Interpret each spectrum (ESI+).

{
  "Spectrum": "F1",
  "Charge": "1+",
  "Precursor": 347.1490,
  "peak_list": {"70.065": 7, "95.049": [7, "C6H7O+"], "99.044": [7, "C5H7O2+"], "109.065": [5, "C7H9O+"], "125.060": [5, "C7H9O2+"], "137.060": [11, "C8H9O2+"], "147.044": [4, "C9H7O2+"], "151.076": [4, "C9H11O2+"], "209.118": [4, "C12H17O3+"], "211.076": [100, "C14H11O2+"], "212.079": 16, "225.092": [12, "C15H13O2+"], "251.107": [11, "C17H15O2+ (loss of C2H8O4)"], "253.086": [18, "C16H13O3+ (loss of C3H10O3)"], "257.096": [6, "C19H13O+ (loss of H10O5)"], "265.146": 5, "269.118": [4, "C17H17O3+ (loss of C2H6O3)"], "275.106": [12, "C19H15O2+ (loss of H8O4)"], "283.154": 4, "293.115": 5, "295.153": 4, "311.126": 6}
}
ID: Best ion formula, uncertain: C19H23O6+. Eluted at 1.8 min.
Structure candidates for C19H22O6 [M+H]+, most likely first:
- 0.30 Oc1ccc2cc1-c1cc(ccc1O)CC(O)C(O)CC(O)C(O)C2
- 0.07 Oc1ccc2cc1-c1cc(ccc1O)CC(O)C(O)C(O)CC(O)C2
- 0.05 CC1CC(=O)C2C(C1)CC(O)C1(O)C(O)c3c(O)cccc3C(=O)C21
- 0.58 not listed

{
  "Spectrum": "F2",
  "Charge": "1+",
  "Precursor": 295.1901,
  "peak_list": {"69.070": [14, "C5H9+"], "71.049": [38, "C4H7O+"], "79.054": [25, "C6H7+"], "81.070": [21, "C6H9+"], "83.049": [14, "C5H7O+"], "93.070": [39, "C7H9+"], "95.049": [17, "C6H7O+"], "95.086": [56, "C7H11+"], "97.065": [35, "C6H9O+"], "107.086": [41, "C8H11+"], "109.065": [23, "C7H9O+"], "109.101": [30, "C8H13+"], "121.101": [29, "C9H13+"], "125.060": [28, "C7H9O2+"], "125.096": [14, "C8H13O+"], "129.055": [22, "C6H9O3+"], "149.133": [86, "C11H17+"], "167.143": [100, "C11H19O+"], "168.147": 13, "191.106": [15, "C12H15O2+"], "209.117": [41, "C12H17O3+ (loss of C5H10O)"], "277.180": [14, "C17H25O3+ (loss of H2O)"]}
}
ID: Ion C17H27O4+, likely [M+H]+ of C17H26O4; structure open. Eluted at 1.8 min.

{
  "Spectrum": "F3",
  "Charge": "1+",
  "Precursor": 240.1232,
  "peak_list": {"71.049": [11, "C4H7O+"], "95.049": [9, "C6H7O+"], "97.065": [6, "C6H9O+"], "99.044": [53, "C5H7O2+"], "99.081": [6, "C6H11O+"], "107.086": [4, "C8H11+"], "109.065": [11, "C7H9O+"], "111.081": [10, "C7H11O+"], "123.081": 9, "125.060": [4, "C7H9O2+"], "126.055": [34, "C6H8NO2+"], "127.075": [7, "C7H11O2+"], "135.081": [9, "C9H11O+"], "137.096": [5, "C9H13O+"], "141.091": [6, "C8H13O2+ (loss of C4H5NO2)"], "153.091": [4, "C9H13O2+ (loss of C3H5NO2)"], "163.076": [4, "C10H11O2+ (loss of C2H7NO2)"], "163.112": [8, "C11H15O+ (loss of CH3NO3)"], "165.091": [6, "C10H13O2+ (loss of C2H5NO2)"], "205.122": 10, "223.133": 13, "240.123": [100, "C12H18NO4+ (precursor)"]}
}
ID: Ion C12H18NO4+, likely [M+H]+ of C12H17NO4; structure open. Eluted at 1.8 min.

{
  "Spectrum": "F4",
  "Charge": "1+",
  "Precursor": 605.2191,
  "peak_list": {"123.044": [6, "C7H7O2+"], "135.887": 4, "137.060": [6, "C8H9O2+"], "140.068": 5, "167.070": [14, "C9H11O3+"], "177.056": [6, "C10H9O3+"], "181.050": [100, "C9H9O4+"], "182.052": 8, "189.112": [5, "C9H17O4+"], "199.060": [6, "C9H11O5+"], "209.081": [15, "C11H13O4+"], "227.127": 6, "245.139": [26, "C12H21O5+"], "249.113": [4, "C14H17O4+"], "283.151": [4, "C13H24NaO5+"], "307.116": 6, "321.133": 6, "354.125": 4, "442.525": 5, "443.166": [5, "C22H28NaO8+"], "499.099": 4, "605.223": [52, "C28H38NaO13+ (precursor)"]}
}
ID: Tentatively Lyoniresinol 9'-glucoside, COc1cc(C2c3c(cc(OC)c(O)c3OC)CC(CO)C2COC2OC(CO)C(O)C(O)C2O)cc(OC)c1O or a related isomer (C28H38O13, [M+Na]+). This scan alone may not settle the call. Eluted at 1.8 min.
Structure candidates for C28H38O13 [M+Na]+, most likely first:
- 0.20 Lyoniresinol 9'-glucoside, COc1cc(C2c3c(cc(OC)c(O)c3OC)CC(CO)C2COC2OC(CO)C(O)C(O)C2O)cc(OC)c1O
- 0.08 COc1cc(CC2COC(c3cc(OC)c(O)c(OC)c3)C2COC2OC(CO)C(O)C(O)C2O)cc(OC)c1O
- 0.03 Lyoniresinol 9-glucoside, COc1cc(C2c3c(cc(OC)c(O)c3OC)CC(COC3OC(CO)C(O)C(O)C3O)C2CO)cc(OC)c1O
- 0.69 not listed

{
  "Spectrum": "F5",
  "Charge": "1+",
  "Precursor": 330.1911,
  "peak_list": {"95.049": [59, "C6H7O+"], "95.086": [43, "C7H11+"], "99.044": [63, "C5H7O2+"], "109.065": [98, "C7H9O+"], "123.081": 73, "125.060": [100, "C7H9O2+"], "137.060": [49, "C8H9O2+"], "139.075": [45, "C8H11O2+"], "149.097": [52, "C10H13O+"], "151.039": [42, "C8H7O3+"], "151.076": [56, "C9H11O2+"], "161.096": [45, "C11H13O+"], "167.070": [50, "C9H11O3+"], "173.096": [46, "C12H13O+"], "209.117": [81, "C12H17O3+"], "211.076": 88, "211.145": 65, "225.111": [50, "C12H17O4+"], "249.149": [55, "C15H21O3+ (loss of CH7NO3)"], "267.123": [65, "C14H19O5+ (loss of C2H9NO)"], "267.158": [46, "C15H23O4+ (loss of CH5NO2)"], "330.192": [73, "C16H28NO6+ (precursor)"]}
}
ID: Ion C16H28NO6+, likely [M+NH4]+ of C16H24O6; structure open. Eluted at 1.8 min.
Structure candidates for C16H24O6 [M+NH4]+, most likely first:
- 0.12 CC(C)(O)C1CC23OC2C2OC(C)(C)C(O)CC24OC4C3O1
- 0.88 not listed

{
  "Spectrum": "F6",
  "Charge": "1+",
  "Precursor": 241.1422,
  "peak_list": {"71.049": [5, "C4H7O+"], "95.049": [9, "C6H7O+"], "97.065": [7, "C6H9O+"], "99.044": [17, "C5H7O2+"], "107.086": [4, "C8H11+"], "109.065": [5, "C7H9O+"], "111.081": [12, "C7H11O+"], "123.081": 7, "125.060": [4, "C7H9O2+"], "126.055": 22, "127.076": [4, "C7H11O2+"], "135.081": [5, "C9H11O+"], "163.076": [4, "C10H11O2+ (loss of C3H10O2)"], "163.112": [5, "C11H15O+ (loss of C2H6O3)"], "165.091": [5, "C10H13O2+ (loss of C3H8O2)"], "177.091": [5, "C11H13O2+ (loss of C2H8O2)"], "181.086": [8, "C10H13O3+ (loss of C3H8O)"], "181.122": [4, "C11H17O2+ (loss of C2H4O2)"], "195.102": [5, "C11H15O3+ (loss of C2H6O)"], "205.122": [5, "C13H17O2+ (loss of 2 H2O)"], "223.133": [11, "C13H19O3+ (loss of H2O)"], "241.142": [100, "C13H21O4+ (precursor)"]}
}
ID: Composition C13H21O4+; not identified further. This scan alone may not settle the call. Eluted at 1.8 min.
Structure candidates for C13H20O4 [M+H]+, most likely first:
- 0.09 tridecane-2,5,8,11-tetrone, CCC(=O)CCC(=O)CCC(=O)CCC(C)=O
- 0.05 tridecane-2,5,8,12-tetrone, CC(=O)CCCC(=O)CCC(=O)CCC(C)=O
- 0.05 tridecane-2,5,9,12-tetrone, CC(=O)CCC(=O)CCCC(=O)CCC(C)=O
- 0.81 not listed

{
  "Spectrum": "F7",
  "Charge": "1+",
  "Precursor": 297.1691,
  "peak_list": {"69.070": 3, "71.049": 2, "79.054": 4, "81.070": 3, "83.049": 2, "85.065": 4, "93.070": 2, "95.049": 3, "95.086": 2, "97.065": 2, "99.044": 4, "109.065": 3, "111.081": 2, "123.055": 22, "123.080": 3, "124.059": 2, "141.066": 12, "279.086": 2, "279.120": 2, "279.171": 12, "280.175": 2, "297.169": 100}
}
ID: Best ion formula, uncertain: C16H25O5+. This scan alone may not settle the call. Eluted at 1.8 min.

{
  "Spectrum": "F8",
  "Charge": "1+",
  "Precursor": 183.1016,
  "peak_list": {"71.050": [10, "C4H7O+"], "74.060": 100, "81.070": [12, "C6H9+"], "93.070": [13, "C7H9+ (loss of C3H6O3)"], "95.049": [9, "C6H7O+ (loss of C4H8O2)"], "95.086": [21, "C7H11+ (loss of C3H4O3)"], "97.065": [11, "C6H9O+ (loss of C4H6O2)"], "99.044": [94, "C5H7O2+ (loss of C5H8O)"], "109.101": [8, "C8H13+ (loss of C2H2O3)"], "113.964": 17, "119.086": [16, "C9H11+ (loss of CH2O2 + H2O)"], "123.081": 58, "125.060": [15, "C7H9O2+ (loss of C3H6O)"], "127.075": [18, "C7H11O2+ (loss of C3H4O)"], "131.974": 7, "137.096": [19, "C9H13O+ (loss of CH2O2)"], "141.091": [12, "C8H13O2+ (loss of C2H2O)"], "147.081": [14, "C10H11O+ (loss of 2 H2O)"], "155.107": [19, "C9H15O2+ (loss of CO)"], "165.091": [29, "C10H13O2+ (loss of H2O)"], "165.139": 12, "183.102": [37, "C10H15O3+ (precursor)"]}
}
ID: Ion C10H15O3+, likely [M+H]+ of C10H14O3; structure open. Eluted at 1.8 min.

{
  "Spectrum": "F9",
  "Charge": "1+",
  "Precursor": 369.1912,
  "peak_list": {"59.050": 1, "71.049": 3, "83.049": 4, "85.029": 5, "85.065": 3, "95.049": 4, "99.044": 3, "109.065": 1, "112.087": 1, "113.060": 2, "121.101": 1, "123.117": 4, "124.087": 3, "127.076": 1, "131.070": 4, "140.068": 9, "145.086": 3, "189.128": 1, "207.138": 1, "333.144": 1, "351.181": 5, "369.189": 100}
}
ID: Neutral losses: H2O to 351.181. Formula candidates: C20H25N4O3+ (score 0.62, explains 96%). If right, neutral C20H24N4O3, [M+H]+. Assuming C20H25N4O3+: main product ions: 351.181 C20H23N4O2+, 207.138 C13H19O2+, 189.128 C13H17O+, 145.086 C7H13O3+, 131.070 C6H11O3+, 127.076 C7H11O2+, 124.087 C6H10N3+, 123.117 C9H15+, 121.101 C9H13+, 113.060 C6H9O2+, 112.087 C5H10N3+, 109.065 C7H9O+, 99.044 C5H7O2+, 95.049 C6H7O+, 85.065 C5H9O+, 85.029 C4H5O2+, 83.049 C5H7O+, 71.049 C4H7O+, 59.050 C3H7O+. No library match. Eluted at 1.7 min.

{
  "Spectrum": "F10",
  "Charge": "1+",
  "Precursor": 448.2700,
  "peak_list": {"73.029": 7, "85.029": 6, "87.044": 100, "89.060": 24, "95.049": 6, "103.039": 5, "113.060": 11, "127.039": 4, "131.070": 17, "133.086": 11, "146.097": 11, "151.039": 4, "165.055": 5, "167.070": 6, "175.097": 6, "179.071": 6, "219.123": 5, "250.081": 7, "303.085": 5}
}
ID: Small ions: 146.097 C10H12N+, 89.060 C4H9O2+, 87.044 C4H7O2+, 85.029 C4H5O2+, 73.029 C3H5O2+. Formula candidates: C25H38NO6+ (score 0.38, explains 89%). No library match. Eluted at 1.8 min.

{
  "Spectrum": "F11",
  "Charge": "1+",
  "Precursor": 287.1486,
  "peak_list": {"107.049": [33, "C7H7O+"], "135.081": [15, "C9H11O+"], "163.076": 52, "164.079": 6, "167.071": [100, "C9H11O3+"], "168.074": 10, "193.086": [6, "C11H13O3+ (loss of C3H10O3)"], "195.102": [36, "C11H15O3+ (loss of C3H8O3)"], "196.105": 5, "207.138": [5, "C13H19O2+ (loss of CH4O4)"], "211.097": [7, "C11H15O4+ (loss of C3H8O2)"], "213.112": [34, "C11H17O4+ (loss of C3H6O2)"], "214.116": 5, "253.107": [5, "C13H17O5+ (loss of CH6O)"]}
}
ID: Ion C14H23O6+, likely [M+H]+ of C14H22O6; structure open. Eluted at 1.8 min.
Structure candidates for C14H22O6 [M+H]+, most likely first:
- 0.14 COc1cc(CCCO)cc(OC)c1OC(CO)CO
- 0.86 not listed

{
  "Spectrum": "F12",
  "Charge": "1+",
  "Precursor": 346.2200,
  "peak_list": {"85.065": [12, "C5H9O+"], "93.070": [13, "C7H9+"], "95.049": [18, "C6H7O+"], "99.044": [36, "C5H7O2+"], "109.065": [16, "C7H9O+"], "121.101": [46, "C9H13+"], "123.044": [11, "C7H7O2+"], "123.080": 18, "125.060": [19, "C7H9O2+"], "137.060": [36, "C8H9O2+"], "151.076": [11, "C9H11O2+"], "165.091": [13, "C10H13O2+"], "181.086": [17, "C10H13O3+"], "183.102": [26, "C10H15O3+"], "211.076": 17, "247.133": [22, "C15H19O3+ (loss of C2H13NO3)"], "265.143": [100, "C15H21O4+ (loss of C2H11NO2)"], "266.147": 19, "283.154": [82, "C15H23O5+ (loss of C2H9NO)"], "284.157": 17, "293.175": [12, "C17H25O4+ (loss of 2 H2O + NH3)"], "346.223": [14, "C17H32NO6+ (precursor)"]}
}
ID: Best ion formula, uncertain: C17H32NO6+. Eluted at 1.7 min.

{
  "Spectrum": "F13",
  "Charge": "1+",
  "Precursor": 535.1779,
  "peak_list": {"73.029": [1, "C3H5O2+"], "89.060": [1, "C4H9O2+"], "167.071": [9, "C9H11O3+"], "168.074": 4, "217.086": [3, "C13H13O3+"], "218.089": 2, "219.102": [2, "C13H15O3+"], "231.102": [6, "C14H15O3+"], "232.107": [4, "C12H17NaO3+•"], "249.112": 19, "251.125": [13, "C12H20NaO4+"], "252.129": 2, "281.135": [1, "C13H22NaO5+"], "285.110": [1, "C15H18NaO4+"], "307.115": [4, "C14H20NaO6+"], "327.083": [1, "C16H16NaO6+"], "349.128": 11, "350.133": 4, "367.139": 2, "373.128": 2, "520.156": [4, "C23H29NaO12+•"], "535.179": [100, "C24H32NaO12+ (precursor)"]}
}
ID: Ion C24H32NaO12+, likely [M+Na]+ of C24H32O12; structure open. This scan alone may not settle the call. Eluted at 1.7 min.

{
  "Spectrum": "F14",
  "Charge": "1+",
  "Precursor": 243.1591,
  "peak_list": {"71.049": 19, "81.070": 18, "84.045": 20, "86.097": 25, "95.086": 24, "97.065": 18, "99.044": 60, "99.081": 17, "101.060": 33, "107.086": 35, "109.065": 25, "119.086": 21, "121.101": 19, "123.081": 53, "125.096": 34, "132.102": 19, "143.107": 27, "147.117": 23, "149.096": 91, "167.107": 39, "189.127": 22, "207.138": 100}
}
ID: Neutral losses: 2 H2O to 207.138, 3 H2O to 189.127. Small ions: 121.101 C9H13+, 107.086 C8H11+, 95.086 C7H11+, 86.097 C5H12N+, 81.070 C6H9+. No confident formula. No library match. Eluted at 1.7 min.

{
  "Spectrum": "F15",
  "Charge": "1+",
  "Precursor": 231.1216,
  "peak_list": {"62.060": 17, "87.044": [67, "C4H7O2+"], "99.044": [26, "C5H7O2+"], "107.086": [21, "C8H11+"], "111.080": [27, "C7H11O+"], "127.076": [29, "C7H11O2+"], "133.101": [25, "C10H13+ (loss of CH6O5)"], "137.096": [23, "C9H13O+ (loss of C2H6O4)"], "141.055": [18, "C7H9O3+ (loss of C4H10O2)"], "151.112": [49, "C10H15O+ (loss of CH4O4)"], "153.091": [47, "C9H13O2+ (loss of C2H6O3)"], "167.107": [24, "C10H15O2+ (loss of CH2O2 + H2O)"], "172.097": 33, "177.091": [21, "C11H13O2+ (loss of 3 H2O)"], "179.107": 91, "184.170": 38, "195.102": [29, "C11H15O3+ (loss of 2 H2O)"], "196.133": 89, "197.117": 100, "213.112": [31, "C11H17O4+ (loss of H2O)"], "214.144": 92, "215.128": 35}
}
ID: Ion C11H19O5+, likely [M+H]+ of C11H18O5; structure open. This scan alone may not settle the call. Eluted at 1.9 min.
Structure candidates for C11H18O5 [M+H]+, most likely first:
- 0.09 8-(oxiran-2-ylmethoxy)-8-oxooctanoic acid, O=C(O)CCCCCCC(=O)OCC1CO1
- 0.91 not listed

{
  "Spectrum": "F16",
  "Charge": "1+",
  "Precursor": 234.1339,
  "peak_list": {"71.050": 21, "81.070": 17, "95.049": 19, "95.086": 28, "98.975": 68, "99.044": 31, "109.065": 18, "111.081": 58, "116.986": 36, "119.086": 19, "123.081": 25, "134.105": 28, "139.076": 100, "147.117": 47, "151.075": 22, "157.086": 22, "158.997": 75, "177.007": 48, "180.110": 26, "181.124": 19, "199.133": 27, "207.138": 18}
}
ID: Ion C10H20NO5+, likely [M+NH4]+ of C10H16O5; structure open. Eluted at 1.7 min.

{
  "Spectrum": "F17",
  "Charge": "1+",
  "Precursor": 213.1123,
  "peak_list": {"93.070": [39, "C7H9+"], "95.049": [30, "C6H7O+"], "95.086": [24, "C7H11+"], "97.028": [29, "C5H5O2+"], "99.044": [48, "C5H7O2+"], "107.049": [41, "C7H7O+"], "107.086": [35, "C8H11+"], "109.065": [31, "C7H9O+"], "125.096": [43, "C8H13O+ (loss of C3H4O3)"], "135.081": [59, "C9H11O+ (loss of C2H6O3)"], "135.117": [21, "C10H15+ (loss of CH2O4)"], "137.096": [31, "C9H13O+ (loss of C2H4O3)"], "139.039": [100, "C7H7O3+ (loss of C4H10O)"], "149.096": [45, "C10H13O+ (loss of CH2O2 + H2O)"], "153.091": [80, "C9H13O2+ (loss of C2H4O2)"], "155.107": [25, "C9H15O2+ (loss of C2H2O2)"], "163.075": [28, "C10H11O2+ (loss of CH6O2)"], "167.071": [88, "C9H11O3+ (loss of C2H6O)"], "177.091": [97, "C11H13O2+ (loss of 2 H2O)"], "177.127": 21, "195.102": [78, "C11H15O3+ (loss of H2O)"], "196.133": 96}
}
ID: Ion C11H17O4+, likely [M+H]+ of C11H16O4; structure open. Eluted at 1.8 min.

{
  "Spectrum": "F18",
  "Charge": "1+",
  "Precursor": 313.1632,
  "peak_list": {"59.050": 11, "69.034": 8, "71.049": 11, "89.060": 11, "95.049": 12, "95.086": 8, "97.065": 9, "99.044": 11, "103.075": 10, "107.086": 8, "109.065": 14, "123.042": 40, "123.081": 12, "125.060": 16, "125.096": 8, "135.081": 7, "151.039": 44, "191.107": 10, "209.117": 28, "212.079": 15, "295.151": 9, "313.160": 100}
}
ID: Small ions: 107.086 C8H11+, 95.086 C7H11+, 89.060 C4H9O2+, 59.050 C3H7O+. No confident formula. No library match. Eluted at 1.8 min.

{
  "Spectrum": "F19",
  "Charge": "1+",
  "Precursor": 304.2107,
  "peak_list": {"95.049": [45, "C6H7O+"], "99.044": [81, "C5H7O2+"], "109.065": [39, "C7H9O+"], "111.080": [26, "C7H11O+"], "123.044": [40, "C7H7O2+"], "123.080": 35, "125.060": [38, "C7H9O2+"], "127.075": [28, "C7H11O2+"], "137.060": [55, "C8H9O2+"], "139.039": [100, "C7H7O3+"], "147.044": [35, "C9H7O2+"], "151.039": [73, "C8H7O3+"], "151.075": [26, "C9H11O2+"], "165.091": [40, "C10H13O2+"], "197.045": 48, "205.122": [39, "C13H17O2+ (loss of C2H13NO3)"], "223.133": [67, "C13H19O3+ (loss of C2H11NO2)"], "233.118": 26, "241.143": [63, "C13H21O4+ (loss of C2H9NO)"], "251.128": 71, "269.138": 47, "275.117": 33}
}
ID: Best ion formula, uncertain: C15H30NO5+. Another ion of the same compound would help confirm this. Eluted at 1.7 min.

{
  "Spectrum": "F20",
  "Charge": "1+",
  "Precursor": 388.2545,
  "peak_list": {"89.060": [100, "C4H9O2+ (*CCOCCO)"], "90.063": 4, "133.086": [62, "C6H13O3+ (*CCOCCOCCO)"], "134.089": 4, "177.112": [18, "C8H17O4+ (*CCOCCOCCOCCO)"], "209.154": [4, "C13H21O2+"], "371.228": [19, "C16H35O9+ (loss of NH3)"]}
}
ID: [M+NH4]+ of C16H34O9, probably Octaethylene glycol, OCCOCCOCCOCCOCCOCCOCCOCCO. Class: Organooxygen compounds. Eluted at 1.8 min.
Structure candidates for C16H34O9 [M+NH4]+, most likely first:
- 0.89 Octaethylene glycol, OCCOCCOCCOCCOCCOCCOCCOCCO
- 0.11 not listed

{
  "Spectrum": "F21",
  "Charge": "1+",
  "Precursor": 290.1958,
  "peak_list": {"69.070": [9, "C5H9+"], "73.029": [11, "C3H5O2+"], "88.039": [8, "C3H6NO2+"], "98.097": [81, "C6H12N+"], "99.044": [11, "C5H7O2+"], "101.060": [13, "C5H9O2+"], "116.107": [21, "C6H14NO+"], "123.080": 9, "125.060": [9, "C7H9O2+"], "139.039": [10, "C7H7O3+"], "144.102": [58, "C7H14NO2+"], "165.091": 10, "183.102": 27, "195.102": [12, "C11H15O3+ (loss of C3H13NO2)"], "209.117": [13, "C12H17O3+ (loss of C2H11NO2)"], "215.071": 9, "237.112": 17, "243.066": 15, "244.154": [100, "C12H22NO4+ (loss of C2H6O)"], "245.158": 17, "255.123": 12, "290.197": [11, "C14H28NO5+ (precursor)"]}
}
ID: Best ion formula, uncertain: C14H28NO5+. This scan alone may not settle the call. Eluted at 1.7 min.

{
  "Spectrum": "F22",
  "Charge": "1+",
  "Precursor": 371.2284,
  "peak_list": {"73.029": [7, "C3H5O2+"], "87.044": [6, "C4H7O2+"], "88.076": 5, "89.060": [100, "C4H9O2+ (*CCOCCO)"], "99.044": [60, "C5H7O2+"], "109.065": [6, "C7H9O+"], "117.055": [6, "C5H9O3+"], "133.086": [59, "C6H13O3+ (*CCOCCOCCO)"], "177.113": [12, "C8H17O4+ (*CCOCCOCCOCCO)"], "209.045": 9, "279.170": 6}
}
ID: [M+H]+ of C16H34O9, probably Octaethylene glycol, OCCOCCOCCOCCOCCOCCOCCOCCO. Class: Organooxygen compounds. Eluted at 1.8 min.
Structure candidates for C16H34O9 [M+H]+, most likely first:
- 0.73 Octaethylene glycol, OCCOCCOCCOCCOCCOCCOCCOCCO
- 0.27 not listed

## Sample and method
Species: Homo sapiens
Acquired on: Q Exactive
Material: arm skin swab
Method: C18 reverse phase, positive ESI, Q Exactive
Time: day 7
Extract: ethanol-water (9:1)
